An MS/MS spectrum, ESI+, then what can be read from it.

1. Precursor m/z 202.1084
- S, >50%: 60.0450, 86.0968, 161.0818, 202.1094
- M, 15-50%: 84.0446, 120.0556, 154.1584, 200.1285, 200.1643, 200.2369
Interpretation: Ion formula probably C10H12N5+. This spectrum alone may not be enough to confirm it. Retention 234 s.

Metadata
Acquired on: Q Exactive Plus
Preparation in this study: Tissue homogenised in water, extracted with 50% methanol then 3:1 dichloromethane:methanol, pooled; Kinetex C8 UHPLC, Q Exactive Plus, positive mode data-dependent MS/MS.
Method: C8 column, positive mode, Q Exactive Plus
Run type: pooled QC
Data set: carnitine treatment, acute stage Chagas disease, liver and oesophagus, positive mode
